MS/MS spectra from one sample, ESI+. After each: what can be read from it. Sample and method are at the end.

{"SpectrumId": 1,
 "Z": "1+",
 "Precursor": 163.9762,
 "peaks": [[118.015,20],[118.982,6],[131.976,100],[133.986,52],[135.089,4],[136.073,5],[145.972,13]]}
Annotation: Reads as inorganic or metal-containing ion. A better scan would help confirm this. Elutes at 447 s.

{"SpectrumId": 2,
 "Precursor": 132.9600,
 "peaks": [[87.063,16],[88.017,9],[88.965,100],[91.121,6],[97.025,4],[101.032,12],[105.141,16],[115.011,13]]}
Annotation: Reads as inorganic or metal-containing ion. A better scan would help confirm this. Elutes at 448 s.

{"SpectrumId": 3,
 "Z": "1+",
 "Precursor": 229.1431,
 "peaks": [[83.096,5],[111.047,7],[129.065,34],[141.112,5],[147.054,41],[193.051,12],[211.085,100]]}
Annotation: Ion formula C12H21O4+; adduct and structure open. A better scan would help confirm this. Some main peaks are unassigned, so the spectrum may be mixed. Elutes at 448 s.

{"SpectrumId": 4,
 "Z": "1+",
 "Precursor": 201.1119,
 "peaks": [[111.117,30,"C8H15+ loss of C2H2O4"],[129.092,96,"C7H13O2+ loss of C3H4O2"],[147.114,7],[169.040,7],[183.110,100]]}
Annotation: Best ion formula, uncertain: C10H17O4+. A better scan would help confirm this. Elutes at 448 s.

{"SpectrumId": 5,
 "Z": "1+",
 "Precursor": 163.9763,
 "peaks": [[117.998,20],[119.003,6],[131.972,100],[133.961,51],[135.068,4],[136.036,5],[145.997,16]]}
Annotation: Reads as inorganic or metal-containing ion. A better scan would help confirm this. Elutes at 448 s.

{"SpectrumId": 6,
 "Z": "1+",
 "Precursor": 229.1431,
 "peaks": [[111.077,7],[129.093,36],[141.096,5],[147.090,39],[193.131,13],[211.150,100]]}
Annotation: Best ion formula, uncertain: C12H21O4+. A better scan would help confirm this. Some main peaks are unassigned, so the spectrum may be mixed. Elutes at 449 s.

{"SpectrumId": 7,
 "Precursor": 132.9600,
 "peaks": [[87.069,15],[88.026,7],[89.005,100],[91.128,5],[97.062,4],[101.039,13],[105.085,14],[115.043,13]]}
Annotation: Reads as inorganic or metal-containing ion. A better scan would help confirm this. Elutes at 449 s.

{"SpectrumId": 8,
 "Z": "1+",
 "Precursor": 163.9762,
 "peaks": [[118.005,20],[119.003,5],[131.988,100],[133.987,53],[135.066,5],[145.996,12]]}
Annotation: Probably not a sample metabolite as such: nickel adduct ion, NiC7H6O+. A better scan would help confirm this. Elutes at 449 s.

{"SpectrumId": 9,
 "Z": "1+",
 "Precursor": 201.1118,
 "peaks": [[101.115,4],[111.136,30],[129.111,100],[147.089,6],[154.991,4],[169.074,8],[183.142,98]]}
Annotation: Best ion formula, uncertain: C10H17O4+. A better scan would help confirm this. Some main peaks are unassigned, so the spectrum may be mixed. Elutes at 449 s.

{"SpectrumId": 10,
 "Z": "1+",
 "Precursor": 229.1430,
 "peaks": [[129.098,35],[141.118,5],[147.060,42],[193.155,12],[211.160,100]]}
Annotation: Ion formula C12H21O4+; adduct and structure open. A better scan would help confirm this. Some main peaks are unassigned, so the spectrum may be mixed. Elutes at 450 s.

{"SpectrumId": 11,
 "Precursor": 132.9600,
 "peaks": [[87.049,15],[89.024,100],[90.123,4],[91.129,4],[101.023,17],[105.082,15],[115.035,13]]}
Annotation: Reads as inorganic or metal-containing ion. A better scan would help confirm this. Elutes at 450 s.

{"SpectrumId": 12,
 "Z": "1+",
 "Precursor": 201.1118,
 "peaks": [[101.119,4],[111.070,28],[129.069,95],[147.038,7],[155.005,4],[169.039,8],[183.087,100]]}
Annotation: Best ion formula, uncertain: C10H17O4+. A better scan would help confirm this. Some main peaks are unassigned, so the spectrum may be mixed. Elutes at 450 s.

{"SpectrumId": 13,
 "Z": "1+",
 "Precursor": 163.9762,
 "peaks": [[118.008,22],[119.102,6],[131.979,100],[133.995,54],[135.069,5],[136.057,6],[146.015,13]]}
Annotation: Probably not a sample metabolite as such: nickel adduct ion, NiC7H6O+. A better scan would help confirm this. Elutes at 450 s.

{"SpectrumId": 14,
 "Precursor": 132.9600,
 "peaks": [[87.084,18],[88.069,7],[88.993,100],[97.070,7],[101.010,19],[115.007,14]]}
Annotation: Reads as inorganic or metal-containing ion. A better scan would help confirm this. Elutes at 451 s.

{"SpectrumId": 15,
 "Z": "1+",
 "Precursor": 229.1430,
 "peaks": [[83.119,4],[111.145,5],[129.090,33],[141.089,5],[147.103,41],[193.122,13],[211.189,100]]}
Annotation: Best ion formula, uncertain: C12H21O4+. A better scan would help confirm this. Some main peaks are unassigned, so the spectrum may be mixed. Elutes at 451 s.

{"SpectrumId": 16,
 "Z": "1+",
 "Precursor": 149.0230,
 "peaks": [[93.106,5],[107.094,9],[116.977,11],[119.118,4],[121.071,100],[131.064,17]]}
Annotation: Best ion formula, uncertain: C8H5O3+. A better scan would help confirm this. Some main peaks are unassigned, so the spectrum may be mixed. Elutes at 451 s.

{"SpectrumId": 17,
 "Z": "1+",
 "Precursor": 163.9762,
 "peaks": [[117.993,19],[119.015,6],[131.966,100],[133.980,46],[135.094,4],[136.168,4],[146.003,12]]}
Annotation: Reads as inorganic or metal-containing ion. A better scan would help confirm this. Elutes at 451 s.

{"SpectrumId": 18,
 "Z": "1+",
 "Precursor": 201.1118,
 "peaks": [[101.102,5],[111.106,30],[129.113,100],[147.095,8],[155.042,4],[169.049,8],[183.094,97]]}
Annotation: Best ion formula, uncertain: C10H17O4+. A better scan would help confirm this. Some main peaks are unassigned, so the spectrum may be mixed. Elutes at 451 s.

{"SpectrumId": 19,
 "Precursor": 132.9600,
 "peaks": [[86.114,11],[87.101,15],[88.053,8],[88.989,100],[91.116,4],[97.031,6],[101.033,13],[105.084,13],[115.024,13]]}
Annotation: Reads as inorganic or metal-containing ion. A better scan would help confirm this. Elutes at 452 s.

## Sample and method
Source: Homo sapiens
MS platform: LTQ Orbitrap Velos (Thermo Scientific)
Preparation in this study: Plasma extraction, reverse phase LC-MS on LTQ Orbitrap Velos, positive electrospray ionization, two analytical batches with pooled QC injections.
Run details: material: maternal plasma
Study: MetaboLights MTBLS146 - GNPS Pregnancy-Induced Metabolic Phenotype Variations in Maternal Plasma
Tags: Homo sapiens
